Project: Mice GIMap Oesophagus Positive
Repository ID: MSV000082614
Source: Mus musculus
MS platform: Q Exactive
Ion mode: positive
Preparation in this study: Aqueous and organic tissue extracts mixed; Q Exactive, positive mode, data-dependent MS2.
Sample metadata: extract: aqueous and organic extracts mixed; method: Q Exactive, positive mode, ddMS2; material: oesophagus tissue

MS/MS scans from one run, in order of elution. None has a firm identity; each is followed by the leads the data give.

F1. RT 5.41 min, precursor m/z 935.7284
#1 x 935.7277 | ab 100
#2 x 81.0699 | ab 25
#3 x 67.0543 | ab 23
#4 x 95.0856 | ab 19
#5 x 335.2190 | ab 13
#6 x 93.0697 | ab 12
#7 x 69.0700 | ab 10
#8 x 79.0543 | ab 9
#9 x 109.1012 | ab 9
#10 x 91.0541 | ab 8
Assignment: C57H100NaO8+; most likely C57H100O8 as [M+Na]+. No structure assigned. Confidence 0.80.
Peak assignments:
  67.0543 = C5H7+
  69.0700 = C5H9+
  79.0543 = C6H7+
  81.0699 = C6H9+
  91.0541 = C7H7+
  93.0697 = C7H9+
  95.0856 = C7H11+
  109.1012 = C8H13+
  335.2190 = C18H32NaO4+
  935.7277 = precursor

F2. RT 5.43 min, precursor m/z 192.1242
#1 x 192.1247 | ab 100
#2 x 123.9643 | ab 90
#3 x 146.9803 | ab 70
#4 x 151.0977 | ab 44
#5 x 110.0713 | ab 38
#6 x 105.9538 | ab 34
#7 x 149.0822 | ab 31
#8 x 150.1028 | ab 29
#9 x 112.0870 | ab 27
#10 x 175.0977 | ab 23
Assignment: Ion formula probably C9H14N5+. Confidence 0.57.
Peak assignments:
  110.0713 = C5H8N3+ loss of C4H6N2
  112.0870 = C5H10N3+ loss of C4H4N2
  149.0822 = C7H9N4+ loss of C2H5N
  150.1028 = C8H12N3+ loss of CH2N2
  151.0977 = C7H11N4+ loss of C2H3N
  175.0977 = C9H11N4+ loss of NH3
  192.1247 = precursor

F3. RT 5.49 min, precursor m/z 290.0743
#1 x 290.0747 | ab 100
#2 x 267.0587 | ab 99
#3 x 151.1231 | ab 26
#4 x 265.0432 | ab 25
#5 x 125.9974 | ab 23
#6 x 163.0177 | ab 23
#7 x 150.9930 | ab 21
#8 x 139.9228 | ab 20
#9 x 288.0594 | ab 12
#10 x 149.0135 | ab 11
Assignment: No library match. No formula scored well.

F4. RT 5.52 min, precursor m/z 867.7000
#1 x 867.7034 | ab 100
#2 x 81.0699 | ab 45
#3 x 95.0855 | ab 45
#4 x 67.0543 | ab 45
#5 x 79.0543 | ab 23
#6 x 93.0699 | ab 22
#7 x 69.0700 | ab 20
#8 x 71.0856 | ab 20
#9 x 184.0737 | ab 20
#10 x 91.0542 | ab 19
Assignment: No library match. No formula scored well. Fragments with one fitting formula: 95.0855 C7H11+, 93.0699 C7H9+, 91.0542 C7H7+, 81.0699 C6H9+, 79.0543 C6H7+, 71.0856 C5H11+, 69.0700 C5H9+, 67.0543 C5H7+. Commonly read as 91.0542 (benzyl or tropylium), though other structures fit.

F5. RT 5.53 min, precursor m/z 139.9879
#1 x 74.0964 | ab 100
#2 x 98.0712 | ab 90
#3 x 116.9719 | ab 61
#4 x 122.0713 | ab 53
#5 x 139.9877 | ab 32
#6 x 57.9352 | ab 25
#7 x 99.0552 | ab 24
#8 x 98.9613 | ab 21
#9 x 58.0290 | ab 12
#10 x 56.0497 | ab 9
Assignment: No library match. No formula scored well.

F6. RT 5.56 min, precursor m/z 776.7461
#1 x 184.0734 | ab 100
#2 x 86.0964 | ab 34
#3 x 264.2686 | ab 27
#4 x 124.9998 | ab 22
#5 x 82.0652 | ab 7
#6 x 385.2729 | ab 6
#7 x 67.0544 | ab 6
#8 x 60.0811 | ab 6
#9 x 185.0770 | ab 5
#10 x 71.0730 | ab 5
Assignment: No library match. No formula scored well. Fragments with one fitting formula: 86.0964 C5H12N+, 82.0652 C5H8N+, 67.0544 C5H7+, 60.0811 C3H10N+.

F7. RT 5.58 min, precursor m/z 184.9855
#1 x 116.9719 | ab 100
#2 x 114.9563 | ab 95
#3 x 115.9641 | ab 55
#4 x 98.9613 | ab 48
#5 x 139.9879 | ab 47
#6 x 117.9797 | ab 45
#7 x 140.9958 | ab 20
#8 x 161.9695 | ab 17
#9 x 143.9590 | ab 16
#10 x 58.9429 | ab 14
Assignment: Reads as inorganic or metal-containing ion. Confidence 0.80.

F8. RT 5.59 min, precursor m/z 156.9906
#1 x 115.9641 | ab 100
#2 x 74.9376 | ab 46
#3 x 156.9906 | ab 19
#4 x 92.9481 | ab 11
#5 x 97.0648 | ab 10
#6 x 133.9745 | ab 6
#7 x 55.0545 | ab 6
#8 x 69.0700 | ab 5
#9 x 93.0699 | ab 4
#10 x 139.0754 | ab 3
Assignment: Reads as inorganic or metal-containing ion. Confidence 0.80.

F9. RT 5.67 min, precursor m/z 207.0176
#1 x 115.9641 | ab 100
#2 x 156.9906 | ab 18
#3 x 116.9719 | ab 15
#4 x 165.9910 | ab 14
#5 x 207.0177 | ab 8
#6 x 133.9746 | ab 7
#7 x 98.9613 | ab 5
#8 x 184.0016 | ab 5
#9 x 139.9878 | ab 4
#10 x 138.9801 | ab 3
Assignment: Reads as inorganic or metal-containing ion. Confidence 0.80.

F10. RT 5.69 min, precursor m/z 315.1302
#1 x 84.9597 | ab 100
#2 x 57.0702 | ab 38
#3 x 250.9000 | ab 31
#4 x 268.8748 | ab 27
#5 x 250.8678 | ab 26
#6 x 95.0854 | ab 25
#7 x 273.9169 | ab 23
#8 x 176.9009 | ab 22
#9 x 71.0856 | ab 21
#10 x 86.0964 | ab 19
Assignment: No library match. No formula scored well. Fragments with one fitting formula: 95.0854 C7H11+, 86.0964 C5H12N+, 71.0856 C5H11+, 57.0702 C4H9+.

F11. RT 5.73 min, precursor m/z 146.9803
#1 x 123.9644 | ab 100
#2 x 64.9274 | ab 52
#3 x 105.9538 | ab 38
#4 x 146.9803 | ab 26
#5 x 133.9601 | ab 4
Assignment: Reads as inorganic or metal-containing ion. Confidence 0.80.

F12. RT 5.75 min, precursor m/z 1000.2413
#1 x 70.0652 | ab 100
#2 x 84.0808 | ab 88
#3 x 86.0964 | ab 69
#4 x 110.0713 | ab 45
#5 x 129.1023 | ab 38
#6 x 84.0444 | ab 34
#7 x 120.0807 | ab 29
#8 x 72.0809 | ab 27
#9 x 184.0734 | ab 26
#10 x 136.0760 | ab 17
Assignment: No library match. No formula scored well. Fragments with one fitting formula: 136.0760 C8H10NO+, 129.1023 C6H13N2O+, 120.0807 C8H10N+, 110.0713 C5H8N3+, 86.0964 C5H12N+, 84.0808 C5H10N+, 84.0444 C4H6NO+, 72.0809 C4H10N+, 70.0652 C4H8N+. Commonly read as 136.0760 (tyrosine immonium), 120.0807 (phenylalanine immonium), 110.0713 (histidine immonium), though other structures fit.

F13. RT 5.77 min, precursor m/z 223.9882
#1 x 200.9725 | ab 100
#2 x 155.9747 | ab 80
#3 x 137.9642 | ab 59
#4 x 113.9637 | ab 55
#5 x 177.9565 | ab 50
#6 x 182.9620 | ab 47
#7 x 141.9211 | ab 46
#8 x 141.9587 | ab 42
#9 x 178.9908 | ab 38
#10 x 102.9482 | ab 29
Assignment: Reads as inorganic or metal-containing ion. Confidence 0.80.

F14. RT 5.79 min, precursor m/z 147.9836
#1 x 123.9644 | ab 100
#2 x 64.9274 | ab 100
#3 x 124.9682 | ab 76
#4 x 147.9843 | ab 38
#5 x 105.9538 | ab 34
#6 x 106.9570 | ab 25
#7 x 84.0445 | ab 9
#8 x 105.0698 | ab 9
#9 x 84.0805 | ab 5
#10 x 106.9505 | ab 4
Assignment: Reads as inorganic or metal-containing ion. Confidence 0.80.

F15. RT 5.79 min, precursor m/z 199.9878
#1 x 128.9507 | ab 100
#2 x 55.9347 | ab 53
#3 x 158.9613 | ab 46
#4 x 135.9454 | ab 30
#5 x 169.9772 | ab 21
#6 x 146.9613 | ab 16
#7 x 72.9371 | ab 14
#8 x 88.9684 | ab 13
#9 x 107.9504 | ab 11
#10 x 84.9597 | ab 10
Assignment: Reads as inorganic or metal-containing ion. Confidence 0.80.

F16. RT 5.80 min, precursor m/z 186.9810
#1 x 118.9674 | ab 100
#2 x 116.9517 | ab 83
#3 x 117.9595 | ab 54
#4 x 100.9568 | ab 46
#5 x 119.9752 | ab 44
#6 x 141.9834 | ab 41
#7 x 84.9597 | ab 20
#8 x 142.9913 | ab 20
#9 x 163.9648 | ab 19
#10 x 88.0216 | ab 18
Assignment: Reads as inorganic or metal-containing ion. Confidence 0.80.

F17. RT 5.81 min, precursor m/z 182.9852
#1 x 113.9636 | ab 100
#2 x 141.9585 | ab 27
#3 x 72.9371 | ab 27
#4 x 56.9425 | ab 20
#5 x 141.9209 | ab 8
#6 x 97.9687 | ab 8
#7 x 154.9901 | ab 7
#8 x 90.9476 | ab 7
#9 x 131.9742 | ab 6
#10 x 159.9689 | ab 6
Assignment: Reads as inorganic or metal-containing ion. Confidence 0.80.

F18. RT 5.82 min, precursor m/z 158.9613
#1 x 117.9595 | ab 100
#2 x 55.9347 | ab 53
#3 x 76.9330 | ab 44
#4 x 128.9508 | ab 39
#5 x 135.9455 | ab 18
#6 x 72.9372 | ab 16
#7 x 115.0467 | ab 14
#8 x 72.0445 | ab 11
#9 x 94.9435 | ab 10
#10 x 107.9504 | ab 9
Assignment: Reads as inorganic or metal-containing ion. Confidence 0.80.

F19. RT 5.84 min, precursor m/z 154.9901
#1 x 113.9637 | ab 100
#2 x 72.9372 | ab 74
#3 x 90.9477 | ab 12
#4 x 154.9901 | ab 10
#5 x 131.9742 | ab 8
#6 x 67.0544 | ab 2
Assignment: Reads as inorganic or metal-containing ion. Confidence 0.80.

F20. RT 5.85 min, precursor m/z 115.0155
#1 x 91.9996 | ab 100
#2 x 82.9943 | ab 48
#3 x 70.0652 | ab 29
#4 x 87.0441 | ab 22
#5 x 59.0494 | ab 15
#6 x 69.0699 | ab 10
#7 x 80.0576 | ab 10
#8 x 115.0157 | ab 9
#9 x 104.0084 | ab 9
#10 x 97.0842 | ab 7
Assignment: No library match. No formula scored well.

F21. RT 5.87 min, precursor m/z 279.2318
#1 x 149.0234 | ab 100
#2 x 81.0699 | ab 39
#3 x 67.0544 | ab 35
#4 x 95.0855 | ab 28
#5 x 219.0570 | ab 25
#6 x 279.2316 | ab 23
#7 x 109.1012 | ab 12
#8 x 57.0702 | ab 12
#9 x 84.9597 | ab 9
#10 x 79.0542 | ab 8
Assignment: The ion is C18H31O2+. Confidence 1.00.
Peak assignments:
  57.0702 = C4H9+
  67.0544 = C5H7+
  79.0542 = C6H7+
  81.0699 = C6H9+
  95.0855 = C7H11+
  109.1012 = C8H13+
  279.2316 = precursor

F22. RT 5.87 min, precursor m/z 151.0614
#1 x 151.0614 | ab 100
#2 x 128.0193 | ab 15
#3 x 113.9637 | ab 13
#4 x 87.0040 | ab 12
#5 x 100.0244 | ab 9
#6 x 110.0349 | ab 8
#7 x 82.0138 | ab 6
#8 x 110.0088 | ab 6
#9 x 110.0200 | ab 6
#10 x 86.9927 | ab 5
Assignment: The ion is C6H7N4O+.

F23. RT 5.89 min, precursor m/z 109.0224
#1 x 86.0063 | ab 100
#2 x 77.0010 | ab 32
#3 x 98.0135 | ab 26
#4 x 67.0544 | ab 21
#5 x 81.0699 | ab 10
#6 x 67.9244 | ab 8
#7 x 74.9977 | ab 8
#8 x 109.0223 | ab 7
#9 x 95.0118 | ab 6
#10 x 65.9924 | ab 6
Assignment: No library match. No formula scored well.

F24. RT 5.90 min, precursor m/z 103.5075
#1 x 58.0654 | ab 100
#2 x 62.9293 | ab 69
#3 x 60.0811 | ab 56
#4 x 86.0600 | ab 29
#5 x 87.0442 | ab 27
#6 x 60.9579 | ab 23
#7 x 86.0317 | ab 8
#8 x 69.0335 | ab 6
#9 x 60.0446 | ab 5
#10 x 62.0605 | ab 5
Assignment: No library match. No formula scored well.

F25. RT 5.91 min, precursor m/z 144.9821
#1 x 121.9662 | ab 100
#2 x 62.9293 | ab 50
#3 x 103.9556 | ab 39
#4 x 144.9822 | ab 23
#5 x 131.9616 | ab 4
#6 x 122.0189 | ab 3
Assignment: Reads as inorganic or metal-containing ion. Confidence 0.80.

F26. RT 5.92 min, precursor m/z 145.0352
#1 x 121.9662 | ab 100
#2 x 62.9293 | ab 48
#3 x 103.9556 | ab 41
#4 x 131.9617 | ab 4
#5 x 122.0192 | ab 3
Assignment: Reads as inorganic or metal-containing ion. A better scan would help confirm this. Confidence 0.78.

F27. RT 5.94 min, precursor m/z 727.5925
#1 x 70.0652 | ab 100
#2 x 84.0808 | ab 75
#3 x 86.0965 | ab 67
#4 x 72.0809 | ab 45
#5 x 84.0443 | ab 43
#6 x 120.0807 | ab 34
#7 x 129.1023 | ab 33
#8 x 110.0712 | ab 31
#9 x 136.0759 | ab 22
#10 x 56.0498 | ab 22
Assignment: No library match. No formula scored well. Fragments with one fitting formula: 136.0759 C8H10NO+, 129.1023 C6H13N2O+, 120.0807 C8H10N+, 110.0712 C5H8N3+, 86.0965 C5H12N+, 84.0808 C5H10N+, 84.0443 C4H6NO+, 72.0809 C4H10N+, 70.0652 C4H8N+, 56.0498 C3H6N+. Commonly read as 136.0759 (tyrosine immonium), 120.0807 (phenylalanine immonium), 110.0712 (histidine immonium), though other structures fit.

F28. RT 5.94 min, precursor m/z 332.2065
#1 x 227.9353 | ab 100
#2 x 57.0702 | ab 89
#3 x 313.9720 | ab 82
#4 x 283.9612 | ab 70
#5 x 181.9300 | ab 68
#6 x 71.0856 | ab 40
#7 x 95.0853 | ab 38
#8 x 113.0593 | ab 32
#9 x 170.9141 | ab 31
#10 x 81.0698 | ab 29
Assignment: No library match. No formula scored well. Fragments with one fitting formula: 113.0593 C6H9O2+, 95.0853 C7H11+, 81.0698 C6H9+, 71.0856 C5H11+, 57.0702 C4H9+.

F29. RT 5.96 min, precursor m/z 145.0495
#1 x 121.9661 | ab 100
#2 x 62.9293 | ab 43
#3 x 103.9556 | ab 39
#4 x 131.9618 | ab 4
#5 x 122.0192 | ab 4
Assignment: Ion formula probably C6H9O4+. Some main peaks are unassigned, so the spectrum may be mixed.

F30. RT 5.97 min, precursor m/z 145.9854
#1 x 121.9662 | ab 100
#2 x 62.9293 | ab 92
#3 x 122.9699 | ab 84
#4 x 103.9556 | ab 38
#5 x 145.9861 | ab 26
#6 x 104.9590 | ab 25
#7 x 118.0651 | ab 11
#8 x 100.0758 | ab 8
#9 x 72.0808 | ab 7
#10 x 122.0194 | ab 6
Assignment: Reads as inorganic or metal-containing ion. Confidence 0.80.

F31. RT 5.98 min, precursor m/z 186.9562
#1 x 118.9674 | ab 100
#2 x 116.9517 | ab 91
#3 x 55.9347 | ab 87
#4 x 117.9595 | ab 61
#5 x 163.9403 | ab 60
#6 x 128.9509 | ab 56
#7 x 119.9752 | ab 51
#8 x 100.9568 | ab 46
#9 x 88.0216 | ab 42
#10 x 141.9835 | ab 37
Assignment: Reads as inorganic or metal-containing ion. Confidence 0.80.

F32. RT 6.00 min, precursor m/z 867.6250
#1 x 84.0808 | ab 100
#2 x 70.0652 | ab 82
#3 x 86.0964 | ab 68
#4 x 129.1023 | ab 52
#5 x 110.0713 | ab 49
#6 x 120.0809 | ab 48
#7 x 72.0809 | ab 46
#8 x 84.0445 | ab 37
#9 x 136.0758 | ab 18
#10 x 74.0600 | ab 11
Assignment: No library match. No formula scored well. Fragments with one fitting formula: 136.0758 C8H10NO+, 129.1023 C6H13N2O+, 120.0809 C8H10N+, 110.0713 C5H8N3+, 86.0964 C5H12N+, 84.0808 C5H10N+, 84.0445 C4H6NO+, 74.0600 C3H8NO+, 72.0809 C4H10N+, 70.0652 C4H8N+. Commonly read as 136.0758 (tyrosine immonium), 120.0809 (phenylalanine immonium), 110.0713 (histidine immonium), though other structures fit.

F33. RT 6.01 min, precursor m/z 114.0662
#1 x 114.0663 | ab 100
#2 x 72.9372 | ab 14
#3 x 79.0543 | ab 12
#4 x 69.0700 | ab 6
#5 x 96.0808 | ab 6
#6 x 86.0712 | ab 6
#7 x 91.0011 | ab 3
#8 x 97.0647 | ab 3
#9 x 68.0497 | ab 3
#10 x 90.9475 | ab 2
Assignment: The ion is C4H8N3O+.

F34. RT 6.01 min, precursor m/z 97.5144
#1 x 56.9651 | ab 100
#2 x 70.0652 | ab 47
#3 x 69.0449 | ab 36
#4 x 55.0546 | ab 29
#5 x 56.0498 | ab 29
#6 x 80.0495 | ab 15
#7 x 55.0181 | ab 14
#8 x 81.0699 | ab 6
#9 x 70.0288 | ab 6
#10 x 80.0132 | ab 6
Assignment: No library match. No formula scored well.
